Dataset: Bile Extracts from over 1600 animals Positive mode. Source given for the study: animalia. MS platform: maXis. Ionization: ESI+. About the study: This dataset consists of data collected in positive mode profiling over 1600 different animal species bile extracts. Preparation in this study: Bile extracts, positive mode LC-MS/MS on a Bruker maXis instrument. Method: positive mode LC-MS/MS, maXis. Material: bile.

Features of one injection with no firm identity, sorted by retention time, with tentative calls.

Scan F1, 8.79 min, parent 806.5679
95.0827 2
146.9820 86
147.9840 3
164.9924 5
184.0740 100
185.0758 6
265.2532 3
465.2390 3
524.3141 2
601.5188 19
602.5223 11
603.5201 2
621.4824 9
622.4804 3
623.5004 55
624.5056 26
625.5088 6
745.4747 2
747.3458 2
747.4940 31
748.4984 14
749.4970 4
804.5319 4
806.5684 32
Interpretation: Ion formula probably C44H82NNaO8P+.
Annotated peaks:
  m/z 146.9820 C2H5NaO4P+
  m/z 164.9924 C2H7NaO5P+
  m/z 747.4940 C41H73NaO8P+
  m/z 806.5684 C44H82NNaO8P+ precursor

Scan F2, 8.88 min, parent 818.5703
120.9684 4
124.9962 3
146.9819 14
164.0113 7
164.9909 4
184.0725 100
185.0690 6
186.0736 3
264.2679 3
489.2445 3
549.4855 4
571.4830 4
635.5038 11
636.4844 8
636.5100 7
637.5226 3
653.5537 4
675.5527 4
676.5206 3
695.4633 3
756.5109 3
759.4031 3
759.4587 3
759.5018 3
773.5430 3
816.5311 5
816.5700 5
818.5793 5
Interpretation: Ion formula probably C47H81NO8P+.
Annotated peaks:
  m/z 120.9684 C2H2O4P+
  m/z 184.0725 C5H15NO4P+
  m/z 549.4855 C35H65O4+

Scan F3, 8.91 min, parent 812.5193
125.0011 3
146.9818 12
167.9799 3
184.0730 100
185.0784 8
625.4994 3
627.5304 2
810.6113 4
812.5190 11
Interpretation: Ion formula probably C47H75NO8P+. A better scan would help confirm this.
Annotated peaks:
  m/z 184.0730 C5H15NO4P+
  m/z 812.5190 C47H75NO8P+ precursor

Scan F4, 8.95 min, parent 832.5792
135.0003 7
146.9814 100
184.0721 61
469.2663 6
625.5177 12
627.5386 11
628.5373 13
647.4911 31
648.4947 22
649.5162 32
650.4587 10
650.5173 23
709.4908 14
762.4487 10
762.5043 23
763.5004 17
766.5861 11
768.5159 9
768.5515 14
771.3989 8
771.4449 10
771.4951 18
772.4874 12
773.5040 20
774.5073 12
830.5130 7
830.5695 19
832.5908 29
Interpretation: Ion formula probably C48H83NO8P+.
Annotated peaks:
  m/z 184.0721 C5H15NO4P+
  m/z 627.5386 C41H71O4+
  m/z 628.5373 C37H75NO4P+
  m/z 762.5043 C43H73NO8P+
  m/z 768.5515 C43H79NO8P+
  m/z 773.5040 C45H74O8P+
  m/z 774.5073 C44H73NO8P+
  m/z 832.5908 C48H83NO8P+ precursor

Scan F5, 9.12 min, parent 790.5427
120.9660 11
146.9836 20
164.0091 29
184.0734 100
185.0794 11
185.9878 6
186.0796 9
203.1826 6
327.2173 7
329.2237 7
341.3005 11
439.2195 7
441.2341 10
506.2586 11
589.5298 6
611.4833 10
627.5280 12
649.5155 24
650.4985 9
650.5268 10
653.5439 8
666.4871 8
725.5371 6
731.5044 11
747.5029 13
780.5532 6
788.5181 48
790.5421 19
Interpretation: Ion formula probably C45H77NO8P+. A better scan would help confirm this.
Annotated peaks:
  m/z 146.9836 C4H4O4P+
  m/z 164.0091 C4H7NO4P+
  m/z 184.0734 C5H15NO4P+
  m/z 327.2173 C18H31O5+
  m/z 650.5268 C39H73NO4P+
  m/z 731.5044 C43H72O7P+
  m/z 790.5421 C45H77NO8P+ precursor

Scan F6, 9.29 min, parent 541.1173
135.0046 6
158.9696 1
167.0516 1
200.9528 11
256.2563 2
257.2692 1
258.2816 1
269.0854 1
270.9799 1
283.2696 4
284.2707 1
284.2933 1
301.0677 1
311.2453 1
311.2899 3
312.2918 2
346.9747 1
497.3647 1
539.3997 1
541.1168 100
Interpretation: Likely siloxane background ion. A better scan would help confirm this.

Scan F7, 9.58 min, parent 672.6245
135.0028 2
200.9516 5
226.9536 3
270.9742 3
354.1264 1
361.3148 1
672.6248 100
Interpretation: Likely inorganic or metal-containing ion. A better scan would help confirm this.

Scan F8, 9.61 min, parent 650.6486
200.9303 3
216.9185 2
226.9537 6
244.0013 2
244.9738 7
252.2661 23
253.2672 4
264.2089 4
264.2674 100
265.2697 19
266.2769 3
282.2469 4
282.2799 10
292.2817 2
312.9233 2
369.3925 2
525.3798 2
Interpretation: Tentatively the lipid Cer 42:1;O2 (C42H83NO3, [M+H]+).
Annotated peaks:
  m/z 252.2661 C17H34N+
  m/z 264.2674 C18H34N+
  m/z 282.2799 C18H36NO+

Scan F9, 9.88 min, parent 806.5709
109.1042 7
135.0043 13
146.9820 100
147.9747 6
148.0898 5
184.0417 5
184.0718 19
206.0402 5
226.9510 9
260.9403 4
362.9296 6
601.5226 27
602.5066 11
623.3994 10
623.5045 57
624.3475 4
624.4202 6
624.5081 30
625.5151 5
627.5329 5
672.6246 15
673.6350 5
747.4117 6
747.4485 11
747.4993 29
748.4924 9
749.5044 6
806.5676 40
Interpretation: Ion formula probably C46H81NO8P+. Class: Glycerophospholipids.
Annotated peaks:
  m/z 184.0718 C5H15NO4P+
  m/z 206.0402 C3H13NO7P+
  m/z 601.5226 C39H69O4+
  m/z 627.5329 C41H71O4+
  m/z 747.4993 C43H72O8P+
  m/z 748.4924 C42H71NO8P+
  m/z 806.5676 C46H81NO8P+ precursor

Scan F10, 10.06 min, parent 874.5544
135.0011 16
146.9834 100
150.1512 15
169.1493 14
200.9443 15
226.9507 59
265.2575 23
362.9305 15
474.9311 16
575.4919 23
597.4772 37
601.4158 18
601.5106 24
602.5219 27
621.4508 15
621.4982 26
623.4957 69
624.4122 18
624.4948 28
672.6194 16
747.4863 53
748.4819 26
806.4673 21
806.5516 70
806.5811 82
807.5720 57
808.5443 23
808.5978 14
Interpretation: Ion formula probably C47H82NNaO10P+. This ion alone may not settle the call.
Annotated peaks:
  m/z 146.9834 C4H4O4P+
  m/z 200.9443 C2H2O9P+
  m/z 601.4158 C31H63NaO7P+

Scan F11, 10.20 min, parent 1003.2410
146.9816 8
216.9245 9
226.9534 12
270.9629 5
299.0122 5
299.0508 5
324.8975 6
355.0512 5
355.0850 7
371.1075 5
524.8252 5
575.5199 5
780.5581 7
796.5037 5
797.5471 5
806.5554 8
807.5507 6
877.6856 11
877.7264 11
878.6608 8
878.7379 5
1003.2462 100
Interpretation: Likely siloxane background ion. A better scan would help confirm this.

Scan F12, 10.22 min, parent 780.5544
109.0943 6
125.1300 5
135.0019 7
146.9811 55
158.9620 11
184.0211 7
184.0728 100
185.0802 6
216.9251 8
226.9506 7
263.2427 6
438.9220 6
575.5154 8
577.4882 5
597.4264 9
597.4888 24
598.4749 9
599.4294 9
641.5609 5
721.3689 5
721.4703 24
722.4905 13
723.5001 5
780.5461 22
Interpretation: Ion formula probably C42H80NNaO8P+.
Annotated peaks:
  m/z 146.9811 C2H5NaO4P+
  m/z 184.0211 C5H7NNaO5+
  m/z 185.0802 C9H13O4+
  m/z 721.4703 C39H71NaO8P+
  m/z 780.5461 C42H80NNaO8P+ precursor

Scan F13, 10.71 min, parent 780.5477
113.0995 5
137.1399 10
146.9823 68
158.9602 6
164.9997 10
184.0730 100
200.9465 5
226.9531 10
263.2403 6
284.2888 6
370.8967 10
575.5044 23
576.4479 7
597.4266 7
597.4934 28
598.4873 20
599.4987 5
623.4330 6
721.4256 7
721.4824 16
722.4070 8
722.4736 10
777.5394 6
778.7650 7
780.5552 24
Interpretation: Ion formula probably C42H80NNaO8P+.
Annotated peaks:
  m/z 146.9823 C2H5NaO4P+
  m/z 721.4824 C39H71NaO8P+
  m/z 722.4736 C38H70NNaO8P+
  m/z 780.5552 C42H80NNaO8P+ precursor

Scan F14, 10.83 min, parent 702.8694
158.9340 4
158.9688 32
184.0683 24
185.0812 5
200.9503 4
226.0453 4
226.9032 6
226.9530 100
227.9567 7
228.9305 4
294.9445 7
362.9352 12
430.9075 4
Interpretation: Probably not a sample metabolite as such: salt cluster ion, C10O10F15Na6+.

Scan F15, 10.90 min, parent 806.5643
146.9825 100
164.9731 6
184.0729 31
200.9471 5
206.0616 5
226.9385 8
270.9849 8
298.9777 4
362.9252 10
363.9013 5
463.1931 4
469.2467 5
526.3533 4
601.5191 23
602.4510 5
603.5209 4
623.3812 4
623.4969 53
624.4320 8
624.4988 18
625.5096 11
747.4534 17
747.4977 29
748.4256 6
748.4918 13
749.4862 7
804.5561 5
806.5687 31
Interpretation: Probably PC 38:6, C46H80NO8P, as [M+H]+.
Annotated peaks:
  m/z 146.9825 C4H4O4P+
  m/z 184.0729 C5H15NO4P+
  m/z 206.0616 C14H8NO+
  m/z 601.5191 C39H69O4+
  m/z 602.4510 C33H65NO6P+
  m/z 624.4320 C35H63NO6P+
  m/z 747.4977 C43H72O8P+
  m/z 748.4918 C42H71NO8P+
  m/z 806.5687 C46H81NO8P+ precursor

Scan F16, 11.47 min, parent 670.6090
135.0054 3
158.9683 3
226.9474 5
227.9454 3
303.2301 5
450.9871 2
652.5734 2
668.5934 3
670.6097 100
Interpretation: Likely inorganic or metal-containing ion. A better scan would help confirm this.

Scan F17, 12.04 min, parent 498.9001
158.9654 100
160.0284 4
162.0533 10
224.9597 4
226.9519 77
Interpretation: Likely inorganic or metal-containing ion. A better scan would help confirm this.

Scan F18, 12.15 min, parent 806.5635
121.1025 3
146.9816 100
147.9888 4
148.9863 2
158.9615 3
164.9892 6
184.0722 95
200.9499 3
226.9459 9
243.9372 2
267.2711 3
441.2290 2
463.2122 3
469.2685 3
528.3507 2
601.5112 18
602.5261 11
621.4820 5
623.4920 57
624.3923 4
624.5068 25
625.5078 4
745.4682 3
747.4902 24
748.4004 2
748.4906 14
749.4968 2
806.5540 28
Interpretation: Ion formula probably C44H82NNaO8P+. Class: Glycerophospholipids.
Annotated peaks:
  m/z 146.9816 C2H5NaO4P+
  m/z 747.4902 C41H73NaO8P+
  m/z 748.4906 C40H72NNaO8P+

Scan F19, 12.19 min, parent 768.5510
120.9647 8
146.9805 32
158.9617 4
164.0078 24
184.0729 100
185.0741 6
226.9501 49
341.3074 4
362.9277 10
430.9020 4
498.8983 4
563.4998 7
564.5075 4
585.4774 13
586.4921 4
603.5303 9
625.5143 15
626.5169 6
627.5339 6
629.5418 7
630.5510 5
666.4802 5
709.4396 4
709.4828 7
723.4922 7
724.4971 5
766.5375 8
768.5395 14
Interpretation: Ion formula probably C43H79NO8P+.
Annotated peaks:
  m/z 184.0729 C5H15NO4P+
  m/z 563.4998 C36H67O4+
  m/z 627.5339 C41H71O4+
  m/z 666.4802 C38H69NO6P+
  m/z 709.4828 C40H70O8P+
  m/z 723.4922 C41H72O8P+
  m/z 724.4971 C40H71NO8P+
